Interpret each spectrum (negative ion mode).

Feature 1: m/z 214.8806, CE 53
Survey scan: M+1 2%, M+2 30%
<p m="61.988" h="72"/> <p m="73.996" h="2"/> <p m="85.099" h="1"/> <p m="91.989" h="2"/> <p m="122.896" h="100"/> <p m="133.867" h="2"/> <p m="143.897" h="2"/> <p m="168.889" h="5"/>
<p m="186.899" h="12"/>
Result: Reads as inorganic or metal-containing ion. Retention time: 18.4 min.

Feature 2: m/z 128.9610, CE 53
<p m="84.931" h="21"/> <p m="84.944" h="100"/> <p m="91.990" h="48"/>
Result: Reads as inorganic or metal-containing ion. A better scan would help confirm this. The spectrum may be mixed. Retention time: 18.3 min.

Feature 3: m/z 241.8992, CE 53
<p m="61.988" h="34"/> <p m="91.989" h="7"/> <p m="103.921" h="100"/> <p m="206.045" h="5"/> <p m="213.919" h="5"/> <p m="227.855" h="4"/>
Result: Reads as inorganic or metal-containing ion. Retention time: 18.1 min.

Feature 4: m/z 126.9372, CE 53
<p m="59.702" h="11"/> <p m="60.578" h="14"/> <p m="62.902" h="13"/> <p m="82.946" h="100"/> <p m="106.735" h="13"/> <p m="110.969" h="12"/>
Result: Reads as inorganic or metal-containing ion. A better scan would help confirm this. Retention time: 18.2 min.

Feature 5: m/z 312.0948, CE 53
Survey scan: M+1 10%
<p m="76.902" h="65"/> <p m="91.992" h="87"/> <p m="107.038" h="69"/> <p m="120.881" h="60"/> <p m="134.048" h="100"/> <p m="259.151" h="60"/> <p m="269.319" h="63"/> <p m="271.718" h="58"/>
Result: Best ion formula, uncertain: C11H14N5O6-. Much of the strong signal is not assigned to this ion. Retention time: 18.1 min.

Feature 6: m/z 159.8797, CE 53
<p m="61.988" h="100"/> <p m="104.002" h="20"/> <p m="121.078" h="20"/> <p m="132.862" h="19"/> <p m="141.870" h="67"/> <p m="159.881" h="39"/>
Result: Losses from the precursor: H2O to 141.870. No formula scored well. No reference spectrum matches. Retention time: 18.1 min.

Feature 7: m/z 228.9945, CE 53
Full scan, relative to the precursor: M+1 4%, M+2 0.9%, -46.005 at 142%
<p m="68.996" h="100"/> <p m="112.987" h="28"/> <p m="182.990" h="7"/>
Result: Best ion formula, uncertain: C4H3F6O4-. Retention time: 18.4 min.
Peaks: 68.996: CF3- | 182.990: C3HF6O2- (loss of CH2O2)

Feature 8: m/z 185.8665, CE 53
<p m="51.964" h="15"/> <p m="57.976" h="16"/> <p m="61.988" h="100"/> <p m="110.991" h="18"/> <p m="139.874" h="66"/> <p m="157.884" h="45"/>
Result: Reads as inorganic or metal-containing ion. A better scan would help confirm this. Retention time: 18.4 min.

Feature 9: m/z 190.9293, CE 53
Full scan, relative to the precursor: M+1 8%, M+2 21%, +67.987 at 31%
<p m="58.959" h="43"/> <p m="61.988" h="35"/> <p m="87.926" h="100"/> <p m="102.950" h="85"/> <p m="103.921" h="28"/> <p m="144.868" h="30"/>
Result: Reads as inorganic or metal-containing ion. Retention time: 18.2 min.

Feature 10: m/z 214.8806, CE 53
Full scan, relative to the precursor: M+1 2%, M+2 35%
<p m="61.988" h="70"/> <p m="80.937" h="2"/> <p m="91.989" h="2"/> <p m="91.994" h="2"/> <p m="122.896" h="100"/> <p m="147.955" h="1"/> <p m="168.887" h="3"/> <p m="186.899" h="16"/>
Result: Reads as inorganic or metal-containing ion. Retention time: 18.0 min.

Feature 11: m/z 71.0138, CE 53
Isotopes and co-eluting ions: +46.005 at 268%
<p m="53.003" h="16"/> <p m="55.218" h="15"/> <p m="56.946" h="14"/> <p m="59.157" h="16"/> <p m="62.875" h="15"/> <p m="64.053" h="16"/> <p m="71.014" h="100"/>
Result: Likely formula C3H4O2 ([M-H]-, ion C3H3O2-). Retention time: 17.9 min.

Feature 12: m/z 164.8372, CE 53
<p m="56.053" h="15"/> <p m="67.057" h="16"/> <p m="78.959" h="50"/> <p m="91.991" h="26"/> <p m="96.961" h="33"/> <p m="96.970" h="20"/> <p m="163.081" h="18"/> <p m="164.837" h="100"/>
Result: Reads as inorganic or metal-containing ion. Retention time: 18.0 min.

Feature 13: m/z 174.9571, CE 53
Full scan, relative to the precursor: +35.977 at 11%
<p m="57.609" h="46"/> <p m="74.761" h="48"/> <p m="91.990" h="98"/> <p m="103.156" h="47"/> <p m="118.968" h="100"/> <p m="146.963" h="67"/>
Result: Reads as inorganic or metal-containing ion. A better scan would help confirm this. Retention time: 18.3 min.

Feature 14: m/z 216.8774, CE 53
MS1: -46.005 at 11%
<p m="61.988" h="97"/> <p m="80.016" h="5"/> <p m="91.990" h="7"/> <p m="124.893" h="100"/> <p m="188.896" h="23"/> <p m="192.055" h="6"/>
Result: Reads as inorganic or metal-containing ion. Retention time: 18.0 min.

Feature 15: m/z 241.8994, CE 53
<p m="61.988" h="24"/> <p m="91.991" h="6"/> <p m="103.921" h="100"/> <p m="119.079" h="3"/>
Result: Reads as inorganic or metal-containing ion. A better scan would help confirm this. Retention time: 18.5 min.

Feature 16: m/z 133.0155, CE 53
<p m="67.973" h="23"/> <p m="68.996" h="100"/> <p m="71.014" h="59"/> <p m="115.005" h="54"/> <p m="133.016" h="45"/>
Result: Best ion formula, uncertain: C5HN4O-. A better scan would help confirm this. The spectrum may be mixed. Retention time: 18.1 min.

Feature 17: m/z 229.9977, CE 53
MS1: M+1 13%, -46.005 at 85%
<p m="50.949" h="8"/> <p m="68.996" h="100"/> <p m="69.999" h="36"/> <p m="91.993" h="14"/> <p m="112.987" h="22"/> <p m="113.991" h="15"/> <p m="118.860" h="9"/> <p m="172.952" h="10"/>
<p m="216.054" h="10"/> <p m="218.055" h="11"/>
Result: Best ion formula, uncertain: C4H3F6O4-. The selected precursor is its M+1 isotope peak. Retention time: 18.5 min.

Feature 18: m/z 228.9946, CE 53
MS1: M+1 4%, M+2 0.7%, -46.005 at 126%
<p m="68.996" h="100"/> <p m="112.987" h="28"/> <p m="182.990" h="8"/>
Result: Best ion formula, uncertain: C4H3F6O4-. Retention time: 18.0 min.
Peaks: 68.996: CF3- | 182.990: C3HF6O2- (loss of CH2O2)

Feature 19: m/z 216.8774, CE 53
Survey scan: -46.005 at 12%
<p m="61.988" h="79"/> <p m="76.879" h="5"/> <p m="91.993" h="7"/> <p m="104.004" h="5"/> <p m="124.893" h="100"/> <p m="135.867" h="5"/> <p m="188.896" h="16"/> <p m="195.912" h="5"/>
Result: Reads as inorganic or metal-containing ion. Retention time: 18.4 min.

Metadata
Mass spectrometer: Thermo Q Exactive Orbitrap
Run type: pooled QC
This injection: treatment group: Quality Control; sample source: Quality Control; material: Duodenum; chromatography: HILIC; Merck SeQuant ZIC-HILIC (150 x 2.1 mm, 5 µm)
Dataset: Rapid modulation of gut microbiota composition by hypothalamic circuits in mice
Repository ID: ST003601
